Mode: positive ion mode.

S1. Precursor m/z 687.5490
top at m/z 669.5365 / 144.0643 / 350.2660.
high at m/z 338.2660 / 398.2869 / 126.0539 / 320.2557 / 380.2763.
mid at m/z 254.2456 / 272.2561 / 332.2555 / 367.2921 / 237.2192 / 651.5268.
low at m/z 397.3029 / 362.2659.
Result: Neutral losses: H2O to 669.5365. Ranked ion formulas (unconfirmed): C38H75N2O8+ (92% of fragment height). Top candidate: [M+H]+ of C38H74N2O8. If C38H75N2O8+: fragments: 669.5365 C38H73N2O7+, 651.5268 C38H71N2O6+, 398.2869 C22H40NO5+, 397.3029 C22H41N2O4+, 367.2921 C21H39N2O3+, 350.2660 C21H36NO3+, 338.2660 C20H36NO3+, 332.2555 C21H34NO2+, 320.2557 C20H34NO2+, 272.2561 C16H34NO2+, 254.2456 C16H32NO+, 237.2192 C16H29O+, 144.0643 C6H10NO3+, 126.0539 C6H8NO2+. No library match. Retention 13.1 min.

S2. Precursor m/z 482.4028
top at m/z 283.1727 [C12H27O7+].
high at m/z 133.0848.
mid at m/z 177.1108 / 148.0342 / 284.2926 / 148.0468 / 148.0408 / 148.0279 / 239.1470 [C10H23O6+] / 148.0220.
low at m/z 148.0526 / 266.2812 / 465.3754 [C25H53O7+] / 195.1210 [C8H19O5+] / 329.9362 / 148.0160 / 216.1933 / 148.0583.
Result: C25H56NO7+; most likely C25H52O7 as [M+NH4]+. No structure assigned. Class: Organooxygen compounds. This scan alone may not settle the call. (p = 0.87). Retention 13.0 min.
Possible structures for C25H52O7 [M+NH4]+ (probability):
- CCCCCCCCCCCCCOCCOCCOCCOCCOCCOCCO 0.18
- CCCCCCCCCCCC(C)OCCOCCOCCOCCOCCOCCO (in silico) 0.08
- something else 0.74

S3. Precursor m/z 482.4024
top at m/z 283.1727 [C12H27O7+].
high at m/z 133.0847.
mid at m/z 177.1105 / 148.0372 / 148.0303 / 148.0431 / 148.0249 / 284.2933 / 148.0183 / 148.0491.
low at m/z 195.1211 [C8H19O5+] / 482.4003 [precursor] / 465.3782 / 239.1463 / 216.1943 / 266.2814 / 197.8809 / 464.4451.
Result: C25H56NO7+; most likely C25H52O7 as [M+NH4]+. No structure assigned. Class: Organooxygen compounds. This scan alone may not settle the call. (p = 0.88). Retention 13.3 min.
Possible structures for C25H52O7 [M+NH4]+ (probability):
- CCCCCCCCCCCCCOCCOCCOCCOCCOCCOCCO 0.20
- CCCCCCCCCCCC(C)OCCOCCOCCOCCOCCOCCO (in silico) 0.09
- something else 0.71

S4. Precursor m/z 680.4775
top at m/z 495.2619 [C30H40O4P+] / 663.4488 [C42H64O4P+] / 551.3243 [C34H48O4P+].
high at m/z 607.3865 [C38H56O4P+] / 439.1997 [C26H32O4P+].
mid at m/z 383.1372 [C22H24O4P+].
Result: [M+NH4]+ of C42H63O4P, probably Tris(2,4-di-tert-butylphenyl)phosphate, CC(C)(C)c1ccc(OP(=O)(Oc2ccc(C(C)(C)C)cc2C(C)(C)C)Oc2ccc(C(C)(C)C)cc2C(C)(C)C)c(C(C)(C)C)c1. Class: Organic phosphoric acids and derivatives. (p = 0.72). Retention 13.2 min.
Possible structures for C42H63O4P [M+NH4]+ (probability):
- Tris(2,4-di-tert-butylphenyl)phosphate, CC(C)(C)c1ccc(OP(=O)(Oc2ccc(C(C)(C)C)cc2C(C)(C)C)Oc2ccc(C(C)(C)C)cc2C(C)(C)C)c(C(C)(C)C)c1 0.72
- tris(3,5-ditert-butylphenyl) phosphate, CC(C)(C)c1cc(OP(=O)(Oc2cc(C(C)(C)C)cc(C(C)(C)C)c2)Oc2cc(C(C)(C)C)cc(C(C)(C)C)c2)cc(C(C)(C)C)c1 0.04
- something else 0.24

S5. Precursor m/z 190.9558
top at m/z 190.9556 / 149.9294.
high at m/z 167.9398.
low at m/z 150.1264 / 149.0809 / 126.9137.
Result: Reads as inorganic or metal-containing ion. (p = 0.80). Retention 13.6 min.

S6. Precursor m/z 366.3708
top at m/z 366.3699 [precursor].
high at m/z 349.3435 [C24H45O+].
mid at m/z 331.3329 [C24H43+] / 135.1158 [C10H15+] / 149.1312 [C11H17+] / 121.1003 [C9H13+] / 128.1059 [C7H14NO+] / 163.1464 [C12H19+] / 226.2145 [C14H28NO+].
low at m/z 139.1103 [C9H15O+] / 142.1211 [C8H16NO+] / 268.2614 [C17H34NO+] / 123.1154 [C9H15+] / 137.1310 [C10H17+] / 125.0947 [C8H13O+] / 177.1621 [C13H21+] / 167.1413 [C11H19O+] / 125.1309 [C9H17+].
Result: Tentatively the lipid FA 24:1 amide (C24H47NO, [M+H]+). (p = 0.69). Retention 13.1 min.

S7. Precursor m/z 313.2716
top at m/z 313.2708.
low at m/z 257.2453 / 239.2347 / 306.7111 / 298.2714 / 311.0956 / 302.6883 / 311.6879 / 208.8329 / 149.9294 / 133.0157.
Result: C19H37O3+; most likely C19H36O3 as [M+H]+. No structure assigned. Retention 13.6 min.

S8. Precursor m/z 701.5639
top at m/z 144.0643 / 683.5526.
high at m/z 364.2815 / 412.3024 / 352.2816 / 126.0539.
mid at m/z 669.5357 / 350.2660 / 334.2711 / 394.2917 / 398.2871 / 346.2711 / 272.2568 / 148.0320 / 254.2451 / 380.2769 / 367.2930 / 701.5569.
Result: Neutral losses: H2O to 683.5526, CH4O to 669.5357. Ranked ion formulas (unconfirmed): C39H77N2O8+ (87% of fragment height). Top candidate: [M+H]+ of C39H76N2O8. If C39H77N2O8+: main product ions: 683.5526 C39H75N2O7+, 669.5357 C38H73N2O7+, 412.3024 C23H42NO5+, 398.2871 C22H40NO5+, 380.2769 C22H38NO4+, 367.2930 C21H39N2O3+, 364.2815 C22H38NO3+, 352.2816 C21H38NO3+, 350.2660 C21H36NO3+, 346.2711 C22H36NO2+, 334.2711 C21H36NO2+, 272.2568 C16H34NO2+, 254.2451 C16H32NO+, 144.0643 C6H10NO3+, 126.0539 C6H8NO2+. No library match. Retention 13.5 min.

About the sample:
Listed for the study as a whole: Synechococcus, environmental samples
Instrument: Orbitrap Fusion
Preparation in this study: Solid-phase extraction (PPL) of marine DOM; LC-MS/MS in positive mode on an Orbitrap Fusion.
Method: positive mode MS2, Orbitrap Fusion
Material: algal extract
Title: DOM Interlab-LCMS 2021 - lab20
